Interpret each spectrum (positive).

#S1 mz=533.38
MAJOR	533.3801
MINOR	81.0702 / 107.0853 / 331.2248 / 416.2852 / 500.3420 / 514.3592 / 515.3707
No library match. Formula: undetermined. Small ions: 107.0853 C8H11+, 81.0702 C6H9+. RT 4.9 min.

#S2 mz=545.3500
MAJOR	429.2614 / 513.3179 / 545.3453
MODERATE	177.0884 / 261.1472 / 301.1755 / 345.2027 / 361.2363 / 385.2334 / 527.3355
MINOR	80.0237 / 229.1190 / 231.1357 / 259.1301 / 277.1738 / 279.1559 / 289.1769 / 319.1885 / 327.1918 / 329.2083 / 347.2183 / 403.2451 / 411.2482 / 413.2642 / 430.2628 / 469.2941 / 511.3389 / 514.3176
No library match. Formula: undetermined. Small ions: 80.0237 C3H2N3+. RT 5.0 min.

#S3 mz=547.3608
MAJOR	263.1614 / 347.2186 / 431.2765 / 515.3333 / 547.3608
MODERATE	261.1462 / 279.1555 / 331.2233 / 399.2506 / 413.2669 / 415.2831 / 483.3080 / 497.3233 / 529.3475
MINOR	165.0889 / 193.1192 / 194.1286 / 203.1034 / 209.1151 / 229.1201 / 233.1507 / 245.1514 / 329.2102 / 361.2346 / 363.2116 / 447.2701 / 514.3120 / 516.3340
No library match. Formula: undetermined. RT 5.0 min.

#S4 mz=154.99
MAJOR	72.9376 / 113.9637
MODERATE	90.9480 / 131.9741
Likely inorganic or metal-containing ion. RT 5.0 min.

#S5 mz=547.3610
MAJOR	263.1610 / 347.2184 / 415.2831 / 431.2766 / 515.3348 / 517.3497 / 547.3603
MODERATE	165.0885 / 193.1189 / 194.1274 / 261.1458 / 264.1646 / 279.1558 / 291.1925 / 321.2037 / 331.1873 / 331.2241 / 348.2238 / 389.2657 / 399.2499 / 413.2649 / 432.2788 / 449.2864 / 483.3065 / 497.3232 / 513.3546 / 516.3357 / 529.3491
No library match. Formula: undetermined. RT 5.0 min.

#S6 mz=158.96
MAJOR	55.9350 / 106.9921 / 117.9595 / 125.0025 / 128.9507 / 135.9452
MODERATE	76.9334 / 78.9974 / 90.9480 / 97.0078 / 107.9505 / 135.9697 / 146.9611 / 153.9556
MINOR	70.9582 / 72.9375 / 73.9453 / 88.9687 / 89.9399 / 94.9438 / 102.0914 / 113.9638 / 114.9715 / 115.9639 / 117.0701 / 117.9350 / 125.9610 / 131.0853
Likely calcium adduct ion: CaC4H2NO2Na+. RT 5.0 min.

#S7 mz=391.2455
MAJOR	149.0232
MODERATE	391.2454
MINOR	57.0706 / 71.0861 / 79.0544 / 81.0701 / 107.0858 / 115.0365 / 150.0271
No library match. Formula: undetermined. Small ions: 71.0861 C5H11+, 57.0706 C4H9+. RT 5.0 min.

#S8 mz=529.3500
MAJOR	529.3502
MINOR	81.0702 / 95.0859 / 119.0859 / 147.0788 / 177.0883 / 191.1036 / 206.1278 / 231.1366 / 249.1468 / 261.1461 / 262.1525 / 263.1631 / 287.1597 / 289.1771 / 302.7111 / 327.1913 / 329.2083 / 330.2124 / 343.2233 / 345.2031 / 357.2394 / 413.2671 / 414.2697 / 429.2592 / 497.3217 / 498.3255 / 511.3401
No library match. Formula: undetermined. Small ions: 119.0859 C9H11+, 95.0859 C7H11+, 81.0702 C6H9+. RT 5.0 min.

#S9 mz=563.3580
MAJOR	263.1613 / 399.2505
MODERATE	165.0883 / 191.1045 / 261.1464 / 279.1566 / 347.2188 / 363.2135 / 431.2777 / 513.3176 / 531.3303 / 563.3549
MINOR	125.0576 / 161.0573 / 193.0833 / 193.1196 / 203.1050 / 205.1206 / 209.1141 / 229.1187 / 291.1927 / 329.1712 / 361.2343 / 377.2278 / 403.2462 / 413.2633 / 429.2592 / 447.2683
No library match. Formula: undetermined. RT 5.0 min.

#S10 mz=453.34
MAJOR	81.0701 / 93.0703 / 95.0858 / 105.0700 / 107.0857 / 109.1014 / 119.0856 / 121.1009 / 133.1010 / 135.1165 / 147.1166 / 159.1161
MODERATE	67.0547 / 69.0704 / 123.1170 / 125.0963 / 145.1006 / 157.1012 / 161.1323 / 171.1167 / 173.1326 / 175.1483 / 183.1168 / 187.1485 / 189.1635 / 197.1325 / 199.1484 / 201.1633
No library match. Formula: undetermined. Small ions: 173.1326 C13H17+, 171.1167 C13H15+, 161.1323 C12H17+, 159.1161 C12H15+, 157.1012 C12H13+, 145.1006 C11H13+, 125.0963 C8H13O+, 123.1170 C9H15+, 119.0856 C9H11+, 109.1014 C8H13+, 107.0857 C8H11+, 105.0700 C8H9+, 95.0858 C7H11+, 93.0703 C7H9+, 81.0701 C6H9+, 69.0704 C5H9+, 67.0547 C5H7+. RT 5.0 min.

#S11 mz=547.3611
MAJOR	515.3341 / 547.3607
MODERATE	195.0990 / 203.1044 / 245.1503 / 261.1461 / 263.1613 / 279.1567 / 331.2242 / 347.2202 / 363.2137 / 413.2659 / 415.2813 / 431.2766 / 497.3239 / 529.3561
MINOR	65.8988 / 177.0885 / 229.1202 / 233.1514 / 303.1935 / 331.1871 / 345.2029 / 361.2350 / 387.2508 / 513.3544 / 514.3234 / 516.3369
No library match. Formula: undetermined. RT 5.0 min.

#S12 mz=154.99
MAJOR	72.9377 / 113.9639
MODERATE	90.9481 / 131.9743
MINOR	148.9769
Likely inorganic or metal-containing ion. RT 5.0 min.

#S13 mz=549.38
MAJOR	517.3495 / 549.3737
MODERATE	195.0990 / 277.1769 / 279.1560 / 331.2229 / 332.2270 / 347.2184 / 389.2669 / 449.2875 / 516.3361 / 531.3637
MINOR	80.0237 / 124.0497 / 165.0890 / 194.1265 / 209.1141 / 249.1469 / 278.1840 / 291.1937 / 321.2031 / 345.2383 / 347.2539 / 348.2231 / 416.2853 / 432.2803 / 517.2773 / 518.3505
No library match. Formula: undetermined. Small ions: 80.0237 C3H2N3+. RT 5.0 min.

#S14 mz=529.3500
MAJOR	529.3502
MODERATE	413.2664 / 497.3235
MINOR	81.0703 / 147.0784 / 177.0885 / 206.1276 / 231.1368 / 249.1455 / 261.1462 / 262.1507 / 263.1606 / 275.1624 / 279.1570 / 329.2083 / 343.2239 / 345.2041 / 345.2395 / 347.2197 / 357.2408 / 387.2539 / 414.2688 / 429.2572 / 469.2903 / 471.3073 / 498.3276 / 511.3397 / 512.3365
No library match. Formula: undetermined. Small ions: 81.0703 C6H9+. RT 5.0 min.

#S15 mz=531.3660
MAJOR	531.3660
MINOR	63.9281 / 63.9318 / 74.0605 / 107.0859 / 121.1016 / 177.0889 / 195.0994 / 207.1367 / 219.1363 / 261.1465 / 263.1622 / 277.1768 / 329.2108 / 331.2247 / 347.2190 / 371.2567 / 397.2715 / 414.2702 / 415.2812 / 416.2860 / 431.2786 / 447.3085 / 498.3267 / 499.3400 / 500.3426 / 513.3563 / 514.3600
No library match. Formula: undetermined. Small ions: 107.0859 C8H11+, 74.0605 C3H8NO+. RT 5.1 min.

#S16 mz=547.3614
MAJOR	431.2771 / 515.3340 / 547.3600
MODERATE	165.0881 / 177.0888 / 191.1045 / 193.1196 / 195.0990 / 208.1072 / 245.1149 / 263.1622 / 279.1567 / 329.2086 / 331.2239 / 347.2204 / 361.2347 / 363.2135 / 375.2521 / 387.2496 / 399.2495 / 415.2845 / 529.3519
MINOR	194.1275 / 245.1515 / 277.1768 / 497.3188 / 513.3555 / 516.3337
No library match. Formula: undetermined. RT 5.1 min.

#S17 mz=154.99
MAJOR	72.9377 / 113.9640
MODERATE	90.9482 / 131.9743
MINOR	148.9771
Likely inorganic or metal-containing ion. RT 5.1 min.

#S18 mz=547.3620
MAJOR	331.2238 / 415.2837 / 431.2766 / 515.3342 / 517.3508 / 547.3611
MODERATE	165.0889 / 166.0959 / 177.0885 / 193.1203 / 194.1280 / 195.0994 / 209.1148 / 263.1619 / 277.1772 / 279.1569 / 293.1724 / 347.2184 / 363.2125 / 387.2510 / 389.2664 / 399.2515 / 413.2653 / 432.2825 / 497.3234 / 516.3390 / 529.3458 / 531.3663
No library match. Formula: undetermined. RT 5.1 min.

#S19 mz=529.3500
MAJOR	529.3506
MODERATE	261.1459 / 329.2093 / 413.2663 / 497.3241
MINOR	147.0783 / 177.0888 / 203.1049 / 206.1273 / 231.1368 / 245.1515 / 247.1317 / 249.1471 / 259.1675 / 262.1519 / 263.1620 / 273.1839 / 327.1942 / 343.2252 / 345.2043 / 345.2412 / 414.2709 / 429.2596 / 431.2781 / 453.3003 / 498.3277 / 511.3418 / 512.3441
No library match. Formula: undetermined. RT 5.1 min.

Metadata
Sample origin: Euphorbiaceae
Mass spectrometer: Q-Exactive Plus
Preparation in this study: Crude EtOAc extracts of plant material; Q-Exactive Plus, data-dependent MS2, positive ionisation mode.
Extract: ethyl acetate
Setting: New Caledonia
Material: plant crude extract
Method: Q-Exactive Plus, ddMS2, positive mode
Dataset: New Caledonian Euphorbiaceae part1
